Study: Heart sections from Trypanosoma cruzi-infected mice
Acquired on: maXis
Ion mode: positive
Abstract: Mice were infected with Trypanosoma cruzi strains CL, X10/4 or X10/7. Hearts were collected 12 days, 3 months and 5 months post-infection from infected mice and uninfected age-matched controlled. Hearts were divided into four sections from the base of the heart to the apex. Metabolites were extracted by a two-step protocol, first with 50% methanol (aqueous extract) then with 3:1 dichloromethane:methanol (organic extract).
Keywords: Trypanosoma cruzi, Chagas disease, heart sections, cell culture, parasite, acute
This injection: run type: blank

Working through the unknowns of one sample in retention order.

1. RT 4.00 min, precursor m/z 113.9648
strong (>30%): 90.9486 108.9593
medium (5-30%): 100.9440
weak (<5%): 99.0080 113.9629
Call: Reads as iron adduct ion (FeC2H4NO+). A better scan would help confirm this.

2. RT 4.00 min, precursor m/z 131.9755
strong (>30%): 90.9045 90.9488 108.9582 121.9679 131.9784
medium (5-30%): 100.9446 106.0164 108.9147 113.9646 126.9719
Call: Likely inorganic or metal-containing ion.

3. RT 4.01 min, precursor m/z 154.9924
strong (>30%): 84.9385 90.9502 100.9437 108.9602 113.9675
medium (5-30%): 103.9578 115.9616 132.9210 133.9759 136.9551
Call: Likely inorganic or metal-containing ion. A better scan would help confirm this.

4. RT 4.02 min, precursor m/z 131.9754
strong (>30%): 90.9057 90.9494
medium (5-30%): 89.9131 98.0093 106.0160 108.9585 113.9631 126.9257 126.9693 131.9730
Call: Likely inorganic or metal-containing ion.

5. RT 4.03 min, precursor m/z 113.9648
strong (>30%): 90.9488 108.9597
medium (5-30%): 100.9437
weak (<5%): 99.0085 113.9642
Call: Reads as iron adduct ion (FeC2H4NO+). A better scan would help confirm this.

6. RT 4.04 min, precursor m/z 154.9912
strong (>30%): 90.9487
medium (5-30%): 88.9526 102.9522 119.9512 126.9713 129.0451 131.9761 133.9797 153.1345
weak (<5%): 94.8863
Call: Likely inorganic or metal-containing ion. A better scan would help confirm this.

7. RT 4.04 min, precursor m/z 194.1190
strong (>30%): 135.0453 [C8H7O2+ loss of C3H9N]
medium (5-30%): 107.0510 118.9454 121.9671 129.9530 130.9805 152.9466 178.0795 188.9309 194.1210
Call: Ion formula C11H16NO2+; adduct and structure open. A better scan would help confirm this.
Possible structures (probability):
  (4-carboxyphenyl)methyl-trimethylazanium, C[N+](C)(C)Cc1ccc(C(=O)O)cc1 as [M]+ (0.13)
  2-phenyl-2-(trimethylazaniumyl)acetate, C[N+](C)(C)C(C(=O)[O-])c1ccccc1 as [M+H]+ (0.03)
  C[N+](C)(C)CC(=O)c1ccc(O)cc1 as [M]+ (in silico) (0.03)
  other (0.81)

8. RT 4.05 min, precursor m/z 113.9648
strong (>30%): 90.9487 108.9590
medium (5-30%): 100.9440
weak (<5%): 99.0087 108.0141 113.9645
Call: Reads as iron adduct ion (FeC2H4NO+). A better scan would help confirm this.

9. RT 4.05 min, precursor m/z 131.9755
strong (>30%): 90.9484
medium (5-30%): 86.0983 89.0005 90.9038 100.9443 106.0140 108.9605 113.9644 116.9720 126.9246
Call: Likely inorganic or metal-containing ion.

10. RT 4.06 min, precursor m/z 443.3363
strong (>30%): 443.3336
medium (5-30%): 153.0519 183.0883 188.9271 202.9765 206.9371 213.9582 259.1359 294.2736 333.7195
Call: Best ion formula, uncertain: C23H48NaO6+. This ion alone may not settle the call.

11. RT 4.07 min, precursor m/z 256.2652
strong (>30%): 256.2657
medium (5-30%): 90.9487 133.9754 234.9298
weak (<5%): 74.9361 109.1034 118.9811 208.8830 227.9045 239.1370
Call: Ion formula C16H34NO+; adduct and structure open. A better scan would help confirm this.

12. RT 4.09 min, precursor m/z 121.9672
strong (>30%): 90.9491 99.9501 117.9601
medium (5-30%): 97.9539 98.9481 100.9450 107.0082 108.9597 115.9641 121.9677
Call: Likely inorganic or metal-containing ion.

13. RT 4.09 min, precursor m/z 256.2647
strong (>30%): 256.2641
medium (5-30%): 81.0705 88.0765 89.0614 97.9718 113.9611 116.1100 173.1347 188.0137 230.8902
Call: Best ion formula, uncertain: C16H34NO+. A better scan would help confirm this.

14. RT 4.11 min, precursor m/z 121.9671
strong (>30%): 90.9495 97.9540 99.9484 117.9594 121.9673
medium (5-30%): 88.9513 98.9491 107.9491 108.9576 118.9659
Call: Likely inorganic or metal-containing ion.

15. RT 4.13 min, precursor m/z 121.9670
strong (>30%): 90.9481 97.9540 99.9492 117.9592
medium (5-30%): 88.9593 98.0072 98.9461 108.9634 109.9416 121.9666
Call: Likely inorganic or metal-containing ion.

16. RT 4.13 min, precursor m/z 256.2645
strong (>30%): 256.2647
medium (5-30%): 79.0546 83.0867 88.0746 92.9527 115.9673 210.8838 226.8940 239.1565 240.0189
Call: Best ion formula, uncertain: C16H34NO+.

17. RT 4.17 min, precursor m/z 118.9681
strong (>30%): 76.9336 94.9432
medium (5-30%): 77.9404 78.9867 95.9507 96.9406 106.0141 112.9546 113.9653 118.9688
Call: Likely inorganic or metal-containing ion.

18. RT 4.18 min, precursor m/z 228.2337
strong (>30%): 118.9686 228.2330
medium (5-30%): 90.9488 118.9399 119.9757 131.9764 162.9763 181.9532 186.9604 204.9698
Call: Best ion formula, uncertain: C14H30NO+. A better scan would help confirm this. Some main peaks are unassigned, so the spectrum may be mixed.

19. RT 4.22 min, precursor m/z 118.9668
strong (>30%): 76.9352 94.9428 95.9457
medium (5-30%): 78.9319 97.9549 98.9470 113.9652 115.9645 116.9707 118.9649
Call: Likely inorganic or metal-containing ion. A better scan would help confirm this.

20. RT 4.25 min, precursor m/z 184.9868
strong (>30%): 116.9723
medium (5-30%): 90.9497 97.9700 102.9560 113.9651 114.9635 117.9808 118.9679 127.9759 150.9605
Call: Likely inorganic or metal-containing ion. A better scan would help confirm this.

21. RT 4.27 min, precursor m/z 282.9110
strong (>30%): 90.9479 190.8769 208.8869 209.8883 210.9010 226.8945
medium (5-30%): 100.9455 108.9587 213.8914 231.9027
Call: Unknown.

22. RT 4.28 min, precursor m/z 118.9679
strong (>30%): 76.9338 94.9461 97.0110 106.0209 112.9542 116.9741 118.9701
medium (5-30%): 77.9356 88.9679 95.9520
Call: Likely inorganic or metal-containing ion.

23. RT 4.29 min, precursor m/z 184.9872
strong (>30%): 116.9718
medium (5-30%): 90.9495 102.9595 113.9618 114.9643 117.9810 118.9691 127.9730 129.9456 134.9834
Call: Likely inorganic or metal-containing ion. A better scan would help confirm this.

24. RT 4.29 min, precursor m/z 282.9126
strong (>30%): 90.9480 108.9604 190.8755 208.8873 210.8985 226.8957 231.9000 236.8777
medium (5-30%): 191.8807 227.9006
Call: No confident match or formula.

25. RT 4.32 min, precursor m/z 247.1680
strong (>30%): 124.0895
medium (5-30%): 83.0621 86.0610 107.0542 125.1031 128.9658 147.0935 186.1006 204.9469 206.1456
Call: Ion formula C12H19N6+; adduct and structure open. A better scan would help confirm this. Some main peaks are unassigned, so the spectrum may be mixed.

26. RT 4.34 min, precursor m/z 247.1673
strong (>30%): 124.0875 [C6H10N3+]
medium (5-30%): 83.0596 [C4H7N2+] 90.9505 93.0700 [C7H9+] 107.0603 [C6H7N2+] 117.9738 125.0887 155.0216 164.9542 164.9866
Call: Ion formula C12H19N6+; adduct and structure open. A better scan would help confirm this.

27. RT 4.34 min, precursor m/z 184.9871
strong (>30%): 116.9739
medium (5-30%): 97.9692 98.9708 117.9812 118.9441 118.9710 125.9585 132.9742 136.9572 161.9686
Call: Likely inorganic or metal-containing ion. A better scan would help confirm this.

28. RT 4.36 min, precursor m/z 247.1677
strong (>30%): 124.0880 [C6H10N3+]
medium (5-30%): 80.0635 83.0650 90.9466 125.0910 145.0660 148.0837 164.9853 165.1166 228.0997
Call: Ion formula C12H19N6+; adduct and structure open. A better scan would help confirm this.

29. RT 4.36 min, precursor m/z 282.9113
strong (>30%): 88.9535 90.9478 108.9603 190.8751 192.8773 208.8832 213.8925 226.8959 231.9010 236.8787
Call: No annotation.

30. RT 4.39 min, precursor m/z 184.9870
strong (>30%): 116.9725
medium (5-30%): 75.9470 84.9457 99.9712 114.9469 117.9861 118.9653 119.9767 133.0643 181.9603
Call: Likely inorganic or metal-containing ion. A better scan would help confirm this.

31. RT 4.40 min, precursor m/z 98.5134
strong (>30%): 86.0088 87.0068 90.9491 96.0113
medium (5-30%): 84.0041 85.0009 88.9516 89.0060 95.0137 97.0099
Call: Unassigned.

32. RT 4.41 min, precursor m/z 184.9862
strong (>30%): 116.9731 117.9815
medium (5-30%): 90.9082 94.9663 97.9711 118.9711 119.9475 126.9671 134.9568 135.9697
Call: Likely inorganic or metal-containing ion. A better scan would help confirm this.

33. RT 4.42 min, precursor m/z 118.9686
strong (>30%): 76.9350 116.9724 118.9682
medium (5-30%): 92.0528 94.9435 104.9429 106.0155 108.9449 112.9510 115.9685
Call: Likely inorganic or metal-containing ion. A better scan would help confirm this.

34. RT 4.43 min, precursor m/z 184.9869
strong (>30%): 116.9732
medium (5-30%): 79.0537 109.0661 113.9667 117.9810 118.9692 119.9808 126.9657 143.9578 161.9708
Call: Likely inorganic or metal-containing ion. A better scan would help confirm this.
